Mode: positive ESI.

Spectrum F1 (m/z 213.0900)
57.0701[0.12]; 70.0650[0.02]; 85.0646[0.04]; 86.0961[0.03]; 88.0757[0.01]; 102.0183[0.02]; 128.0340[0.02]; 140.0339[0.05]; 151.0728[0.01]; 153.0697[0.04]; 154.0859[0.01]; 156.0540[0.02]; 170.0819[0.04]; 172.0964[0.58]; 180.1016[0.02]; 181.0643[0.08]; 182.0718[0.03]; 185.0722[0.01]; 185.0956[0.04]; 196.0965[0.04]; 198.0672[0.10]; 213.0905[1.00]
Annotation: Peaks explained: 185.0956 C13H13O+, 181.0643 C13H9O+, 153.0697 C12H9+. The ion is C14H13O2+. It comes off at 3.9 min.

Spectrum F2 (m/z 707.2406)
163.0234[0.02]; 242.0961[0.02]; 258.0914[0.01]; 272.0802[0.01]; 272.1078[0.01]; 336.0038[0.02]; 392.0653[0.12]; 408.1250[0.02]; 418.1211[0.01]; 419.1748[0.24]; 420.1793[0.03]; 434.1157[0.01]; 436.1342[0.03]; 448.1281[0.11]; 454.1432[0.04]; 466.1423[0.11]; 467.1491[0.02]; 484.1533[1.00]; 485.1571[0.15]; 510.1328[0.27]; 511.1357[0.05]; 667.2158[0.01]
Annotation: Tentative formulas, best first: C34H40N2NaO13+ (score 0.12, explains 98%). It comes off at 4.1 min.

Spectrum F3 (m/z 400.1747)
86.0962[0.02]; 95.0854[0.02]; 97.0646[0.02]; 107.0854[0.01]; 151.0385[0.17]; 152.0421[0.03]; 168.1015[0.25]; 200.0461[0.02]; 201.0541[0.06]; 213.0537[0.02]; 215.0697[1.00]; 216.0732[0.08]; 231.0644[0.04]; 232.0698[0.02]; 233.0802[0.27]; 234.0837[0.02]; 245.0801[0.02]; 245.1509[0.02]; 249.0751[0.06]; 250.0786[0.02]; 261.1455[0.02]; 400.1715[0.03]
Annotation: Fragment formulas: 233.0802 C13H13O4+, 215.0697 C13H11O3+. Best ion formula, uncertain: C22H26NO6+. It comes off at 4.4 min.

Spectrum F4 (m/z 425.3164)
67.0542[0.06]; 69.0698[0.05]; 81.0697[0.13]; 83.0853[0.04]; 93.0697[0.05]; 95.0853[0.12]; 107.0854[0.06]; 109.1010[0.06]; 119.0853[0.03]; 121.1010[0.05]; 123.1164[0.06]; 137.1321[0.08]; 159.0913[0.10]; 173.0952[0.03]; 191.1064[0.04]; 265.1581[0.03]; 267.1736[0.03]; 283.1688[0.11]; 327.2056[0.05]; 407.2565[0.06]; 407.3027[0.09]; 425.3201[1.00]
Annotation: Tentative formulas, best first: C27H41N2O2+ (score 0.71, explains 89%). If C27H41N2O2+: fragment formulas: 283.1688 C19H23O2+, 159.0913 C10H11N2+, 95.0853 C7H11+, 81.0697 C6H9+. It comes off at 6.0 min.

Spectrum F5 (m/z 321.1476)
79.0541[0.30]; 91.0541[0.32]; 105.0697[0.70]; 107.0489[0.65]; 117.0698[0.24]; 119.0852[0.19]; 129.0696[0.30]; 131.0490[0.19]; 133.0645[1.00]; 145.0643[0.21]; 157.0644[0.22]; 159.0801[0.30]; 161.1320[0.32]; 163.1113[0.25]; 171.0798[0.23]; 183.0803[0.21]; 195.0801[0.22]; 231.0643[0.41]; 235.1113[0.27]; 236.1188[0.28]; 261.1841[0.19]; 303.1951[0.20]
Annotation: Fragments: 133.0645 C9H9O+, 107.0489 C7H7O+, 105.0697 C8H9+, 91.0541 C7H7+. Best ion formula, uncertain: C21H21O3+. It comes off at 6.1 min.

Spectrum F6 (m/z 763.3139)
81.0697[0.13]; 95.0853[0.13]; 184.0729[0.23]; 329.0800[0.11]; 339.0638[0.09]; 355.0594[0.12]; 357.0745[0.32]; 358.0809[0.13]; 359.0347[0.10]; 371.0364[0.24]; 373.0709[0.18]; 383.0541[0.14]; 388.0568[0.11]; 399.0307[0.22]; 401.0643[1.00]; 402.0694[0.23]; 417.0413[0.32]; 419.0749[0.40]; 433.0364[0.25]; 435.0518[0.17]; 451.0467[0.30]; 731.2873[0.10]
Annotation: Fragments with one fitting formula: 95.0853 C7H11+, 81.0697 C6H9+. It comes off at 6.5 min.

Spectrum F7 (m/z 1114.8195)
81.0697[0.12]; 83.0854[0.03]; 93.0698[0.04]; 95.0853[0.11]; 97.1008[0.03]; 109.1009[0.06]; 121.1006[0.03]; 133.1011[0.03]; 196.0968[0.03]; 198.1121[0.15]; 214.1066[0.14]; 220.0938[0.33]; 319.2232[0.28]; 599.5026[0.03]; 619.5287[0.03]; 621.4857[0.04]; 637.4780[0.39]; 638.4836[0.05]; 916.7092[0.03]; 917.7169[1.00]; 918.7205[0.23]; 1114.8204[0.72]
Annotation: Fragments with one fitting formula: 109.1009 C8H13+, 95.0853 C7H11+, 81.0697 C6H9+. It comes off at 10.7 min.

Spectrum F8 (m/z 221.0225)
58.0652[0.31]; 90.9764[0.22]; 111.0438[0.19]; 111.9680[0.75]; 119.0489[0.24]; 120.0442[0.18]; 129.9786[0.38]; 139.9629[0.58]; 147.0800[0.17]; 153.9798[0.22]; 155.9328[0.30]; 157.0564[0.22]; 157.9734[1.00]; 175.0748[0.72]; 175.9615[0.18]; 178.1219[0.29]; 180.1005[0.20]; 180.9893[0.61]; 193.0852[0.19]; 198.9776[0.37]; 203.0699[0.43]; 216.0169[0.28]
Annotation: Fragments with one fitting formula: 111.0438 C6H7O2+, 58.0652 C3H8N+. It comes off at 12.2 min.

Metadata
Source: Alternaria
Instrument: Q Exactive
Extract: ethyl acetate
Method: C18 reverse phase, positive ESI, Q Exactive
Material: fungal culture extract
Time: 3 weeks
Title: Chemical and Genetic Fungal Diversity
Repository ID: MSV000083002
